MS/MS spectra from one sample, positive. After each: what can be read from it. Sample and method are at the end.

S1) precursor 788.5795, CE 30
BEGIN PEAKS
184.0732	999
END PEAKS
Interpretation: Best ion formula, uncertain: C43H83NO9P+. tR 6.1 min.
Peak formulas, by exact mass: 184.0732: C5H15NO4P+

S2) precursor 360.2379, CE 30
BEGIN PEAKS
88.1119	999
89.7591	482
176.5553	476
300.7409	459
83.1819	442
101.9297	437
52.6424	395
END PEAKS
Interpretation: Best ion formula, uncertain: C18H34NO6+. A better scan would help confirm this. Some main peaks are unassigned, so the spectrum may be mixed. tR 6.1 min.

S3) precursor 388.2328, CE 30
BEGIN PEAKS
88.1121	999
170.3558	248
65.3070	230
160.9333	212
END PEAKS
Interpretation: Best ion formula, uncertain: C19H34NO7+. This ion alone may not settle the call. The spectrum may be mixed. tR 6.1 min.
Peak formulas, by exact mass: 88.1121: C5H14N+

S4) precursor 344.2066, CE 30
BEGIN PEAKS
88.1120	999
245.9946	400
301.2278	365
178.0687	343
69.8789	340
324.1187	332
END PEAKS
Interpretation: Best ion formula, uncertain: C17H30NO6+. This ion alone may not settle the call. Some main peaks are unassigned, so the spectrum may be mixed. The spectrum may be mixed. tR 6.1 min.

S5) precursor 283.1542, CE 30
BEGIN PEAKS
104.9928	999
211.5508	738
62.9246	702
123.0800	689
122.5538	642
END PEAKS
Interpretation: Best ion formula, uncertain: C15H23O5+. This ion alone may not settle the call. Some main peaks are unassigned, so the spectrum may be mixed. The spectrum may be mixed. tR 6.1 min.

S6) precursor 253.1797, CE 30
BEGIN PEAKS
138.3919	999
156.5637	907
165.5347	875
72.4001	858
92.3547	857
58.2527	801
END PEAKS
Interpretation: Best ion formula, uncertain: C15H25O3+. A better scan would help confirm this. Some main peaks are unassigned, so the spectrum may be mixed. tR 6.1 min.

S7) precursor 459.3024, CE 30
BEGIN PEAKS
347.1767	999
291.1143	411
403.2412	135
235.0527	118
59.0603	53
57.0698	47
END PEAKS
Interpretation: Best ion formula, uncertain: C28H44O3P+. Likely class: Benzene and substituted derivatives. tR 6.1 min.
Structure candidates for C28H43O3P [M+H]+, most likely first: bis(2,4-ditert-butylphenyl) hydrogen phosphite, CC(C)(C)c1ccc(OP(O)Oc2ccc(C(C)(C)C)cc2C(C)(C)C)c(C(C)(C)C)c1 0.45 | not listed 0.55
Peak formulas, by exact mass: 347.1767: C20H28O3P+ | 291.1143: C16H20O3P+ | 57.0698: C4H9+

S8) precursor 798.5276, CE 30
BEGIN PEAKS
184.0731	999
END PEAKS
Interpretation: Likely formula C43H76NO10P ([M+H]+, ion C43H77NO10P+). Likely class: Glycerophospholipids. The spectrum may be mixed. tR 6.1 min.
Structure candidates for C43H76NO10P [M+H]+, most likely first: CCCCCCCCCCCCCCC(=O)OCC(COP(=O)([O-])OCC[N+](C)(C)C)OC(=O)CCCC=CCC1C=CC(=O)C1C=CC(O)CCCCC 0.15 | CCCCCCCCCCCCCCC(=O)OC(COC(=O)CCCC=CCC1C=CC(=O)C1C=CC(O)CCCCC)COP(=O)([O-])OCC[N+](C)(C)C 0.07 | not listed 0.78
Peak formulas, by exact mass: 184.0731: C5H15NO4P+

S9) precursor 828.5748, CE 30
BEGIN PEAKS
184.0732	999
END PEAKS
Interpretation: Best ion formula, uncertain: C45H83NO10P+. tR 6.1 min.
Peak formulas, by exact mass: 184.0732: C5H15NO4P+

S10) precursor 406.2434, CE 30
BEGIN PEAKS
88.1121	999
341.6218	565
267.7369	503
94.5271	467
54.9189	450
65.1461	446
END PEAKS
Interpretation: Best ion formula, uncertain: C19H36NO8+. A better scan would help confirm this. Some main peaks are unassigned, so the spectrum may be mixed. tR 6.1 min.

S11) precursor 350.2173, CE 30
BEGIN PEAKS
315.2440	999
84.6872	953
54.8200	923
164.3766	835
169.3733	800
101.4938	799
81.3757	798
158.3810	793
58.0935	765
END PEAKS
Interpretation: Composition C16H32NO7+; not identified further. A better scan would help confirm this. Some main peaks are unassigned, so the spectrum may be mixed. tR 6.1 min.

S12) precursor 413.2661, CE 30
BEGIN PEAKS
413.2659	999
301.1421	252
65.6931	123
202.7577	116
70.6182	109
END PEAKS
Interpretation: Composition C24H38NaO4+; not identified further. A better scan would help confirm this. tR 6.1 min.

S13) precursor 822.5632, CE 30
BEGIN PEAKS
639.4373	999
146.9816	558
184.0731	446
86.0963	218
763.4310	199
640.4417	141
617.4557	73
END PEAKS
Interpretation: Best ion formula, uncertain: C44H82NNaO9P+. This ion alone may not settle the call. The spectrum may be mixed. tR 6.1 min.
Peak formulas, by exact mass: 639.4373: C36H64O7P+ | 617.4557: C41H61O4+ | 146.9816: C2H5NaO4P+ | 86.0963: C5H12N+

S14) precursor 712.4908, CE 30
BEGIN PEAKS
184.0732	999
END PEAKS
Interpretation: Best ion formula, uncertain: C39H71NO8P+. Likely class: Glycerophospholipids. tR 6.1 min.
Peak formulas, by exact mass: 184.0732: C5H15NO4P+

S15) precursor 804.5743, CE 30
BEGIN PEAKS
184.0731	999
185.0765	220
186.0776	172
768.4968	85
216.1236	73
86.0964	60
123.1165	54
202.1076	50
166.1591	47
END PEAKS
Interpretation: Best ion formula, uncertain: C43H83NO10P+. The spectrum may be mixed. tR 6.1 min.
Peak formulas, by exact mass: 216.1236: C10H18NO4+ | 202.1076: C9H16NO4+ | 184.0731: C5H15NO4P+ | 166.1591: C11H20N+ | 123.1165: C9H15+ | 86.0964: C5H12N+

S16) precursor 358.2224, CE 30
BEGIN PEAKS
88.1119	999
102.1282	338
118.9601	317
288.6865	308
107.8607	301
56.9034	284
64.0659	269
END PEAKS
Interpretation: Best ion formula, uncertain: C18H32NO6+. A better scan would help confirm this. Some main peaks are unassigned, so the spectrum may be mixed. The spectrum may be mixed. tR 6.1 min.

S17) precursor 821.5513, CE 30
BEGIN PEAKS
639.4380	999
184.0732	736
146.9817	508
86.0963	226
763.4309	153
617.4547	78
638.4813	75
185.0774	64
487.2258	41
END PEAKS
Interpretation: A weak lead: PC 38:7;O, C46H78NO9P, [M+H]+. What was isolated is the M+1 isotope of that ion. tR 6.1 min.

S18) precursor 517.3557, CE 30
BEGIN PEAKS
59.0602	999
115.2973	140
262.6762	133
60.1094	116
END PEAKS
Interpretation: Best ion formula, uncertain: C30H50N2O3P+. This ion alone may not settle the call. tR 6.1 min.
Peak formulas, by exact mass: 59.0602: C2H7N2+

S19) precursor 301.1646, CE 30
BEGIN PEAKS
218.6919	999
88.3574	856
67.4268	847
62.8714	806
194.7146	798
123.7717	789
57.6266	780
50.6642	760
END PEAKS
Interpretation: Best ion formula, uncertain: C15H25O6+. This ion alone may not settle the call. Some main peaks are unassigned, so the spectrum may be mixed. tR 6.1 min.

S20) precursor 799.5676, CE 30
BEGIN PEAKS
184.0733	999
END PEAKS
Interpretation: Likely the lipid PC 36:4;O (C44H80NO9P, [M+H]+). What was isolated is the M+1 isotope of that ion. tR 6.1 min.

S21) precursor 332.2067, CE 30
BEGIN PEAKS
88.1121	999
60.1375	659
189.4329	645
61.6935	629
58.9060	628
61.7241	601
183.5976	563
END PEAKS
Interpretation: Best ion formula, uncertain: C16H30NO6+. A better scan would help confirm this. Some main peaks are unassigned, so the spectrum may be mixed. tR 6.1 min.

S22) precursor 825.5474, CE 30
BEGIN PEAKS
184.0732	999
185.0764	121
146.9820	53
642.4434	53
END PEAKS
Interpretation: Composition C45H79NO10P+; not identified further. What was isolated is the M+1 isotope of that ion. tR 6.1 min.

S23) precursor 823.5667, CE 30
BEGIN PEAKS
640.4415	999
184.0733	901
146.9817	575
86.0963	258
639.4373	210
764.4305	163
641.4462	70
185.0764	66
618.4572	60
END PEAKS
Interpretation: Best ion formula, uncertain: C46H81NO9P+. What was isolated is the M+1 isotope of that ion. The spectrum may be mixed. tR 6.1 min.

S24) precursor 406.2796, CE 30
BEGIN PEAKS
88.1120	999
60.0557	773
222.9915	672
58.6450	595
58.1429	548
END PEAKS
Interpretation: Best ion formula, uncertain: C20H40NO7+. A better scan would help confirm this. Some main peaks are unassigned, so the spectrum may be mixed. The spectrum may be mixed. tR 6.1 min.

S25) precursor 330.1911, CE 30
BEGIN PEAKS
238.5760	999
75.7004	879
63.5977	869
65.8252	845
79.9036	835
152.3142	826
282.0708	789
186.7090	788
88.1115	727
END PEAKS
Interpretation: Best ion formula, uncertain: C16H28NO6+. A better scan would help confirm this. Some main peaks are unassigned, so the spectrum may be mixed. The spectrum may be mixed. tR 6.1 min.

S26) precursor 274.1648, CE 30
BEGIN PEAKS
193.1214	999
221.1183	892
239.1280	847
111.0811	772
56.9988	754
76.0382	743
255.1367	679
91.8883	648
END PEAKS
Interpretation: Composition C13H24NO5+; not identified further. A better scan would help confirm this. tR 6.1 min.
Peak formulas, by exact mass: 239.1280: C13H19O4+ (H2O + NH3 lost) | 193.1214: C12H17O2+ (CH7NO3 lost) | 111.0811: C7H11O+ | 76.0382: C2H6NO2+

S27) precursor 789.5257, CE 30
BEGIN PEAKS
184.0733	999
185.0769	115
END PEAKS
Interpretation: Best ion formula, uncertain: C45H75NO8P+. tR 6.1 min.

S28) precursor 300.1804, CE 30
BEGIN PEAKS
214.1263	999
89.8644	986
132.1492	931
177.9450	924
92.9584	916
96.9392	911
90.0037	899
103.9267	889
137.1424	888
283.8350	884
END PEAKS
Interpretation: Best ion formula, uncertain: C15H26NO5+. A better scan would help confirm this. Some main peaks are unassigned, so the spectrum may be mixed. tR 6.1 min.

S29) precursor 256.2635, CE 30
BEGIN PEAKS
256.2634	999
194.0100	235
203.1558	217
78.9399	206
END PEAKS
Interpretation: Best ion formula, uncertain: C16H34NO+. Possibly formed in the source. The spectrum may be mixed. tR 6.1 min.

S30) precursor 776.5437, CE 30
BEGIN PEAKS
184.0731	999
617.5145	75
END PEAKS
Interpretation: A weak lead: PS 35:1, C41H78NO10P, [M+H]+. tR 6.1 min.
Peak formulas, by exact mass: 617.5145: C39H69O5+ | 184.0731: C5H15NO4P+

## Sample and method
Acquired on: Thermo Orbitrap ID-X Tribrid
Method: positive mode lipidomics, C18
Run type: pooled QC
Run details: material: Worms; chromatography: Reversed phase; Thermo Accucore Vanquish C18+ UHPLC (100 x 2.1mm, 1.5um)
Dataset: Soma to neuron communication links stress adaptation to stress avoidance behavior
